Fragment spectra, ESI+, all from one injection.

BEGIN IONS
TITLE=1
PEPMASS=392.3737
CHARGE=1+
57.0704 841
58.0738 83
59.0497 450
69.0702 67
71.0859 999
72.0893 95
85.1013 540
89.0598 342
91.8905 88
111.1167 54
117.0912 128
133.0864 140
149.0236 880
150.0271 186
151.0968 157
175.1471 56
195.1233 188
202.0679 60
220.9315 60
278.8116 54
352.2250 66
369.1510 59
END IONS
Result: C22H50NO4+; most likely C22H46O4 as [M+NH4]+. No structure assigned. Retention time: 438 s.
Structure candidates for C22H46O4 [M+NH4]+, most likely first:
2-[2-(2-hexadecoxyethoxy)ethoxy]ethanol, CCCCCCCCCCCCCCCCOCCOCCOCCO, p=0.24
CCCCCCCCCCCCCOCC(C)OCC(C)OCC(C)O (in silico), p=0.06
other, p=0.70
Peak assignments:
151.0968 C6H15O4+
117.0912 C6H13O2+
111.1167 C8H15+
85.1013 C6H13+
71.0859 C5H11+
69.0702 C5H9+
59.0497 C3H7O+
57.0704 C4H9+

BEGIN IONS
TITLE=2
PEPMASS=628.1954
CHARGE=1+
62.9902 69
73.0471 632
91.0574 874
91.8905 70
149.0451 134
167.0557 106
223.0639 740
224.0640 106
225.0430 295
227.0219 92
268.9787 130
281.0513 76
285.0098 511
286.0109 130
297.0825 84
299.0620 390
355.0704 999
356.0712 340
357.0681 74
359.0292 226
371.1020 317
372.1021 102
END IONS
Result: Likely siloxane background ion. Retention time: 438 s.

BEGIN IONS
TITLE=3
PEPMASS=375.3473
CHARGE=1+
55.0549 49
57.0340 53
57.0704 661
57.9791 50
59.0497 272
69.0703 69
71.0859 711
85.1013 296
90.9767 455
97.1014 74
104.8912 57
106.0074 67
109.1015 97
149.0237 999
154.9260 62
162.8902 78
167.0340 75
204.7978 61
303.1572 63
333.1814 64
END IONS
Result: C22H47O4+; most likely C22H46O4 as [M+H]+. No structure assigned. Retention time: 438 s.
Structure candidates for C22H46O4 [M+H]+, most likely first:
CCCCCCCCCCCCCOCC(C)OCC(C)OCC(C)O (in silico), p=0.08
2-[2-[2-(11-methyldodecoxy)propoxy]propoxy]propan-1-ol, CC(C)CCCCCCCCCCOC(C)COC(C)COC(C)CO, p=0.06
other, p=0.86
Peak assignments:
109.1015 C8H13+
97.1014 C7H13+
85.1013 C6H13+
71.0859 C5H11+
69.0703 C5H9+
59.0497 C3H7O+
57.0704 C4H9+
57.0340 C3H5O+
55.0549 C4H7+
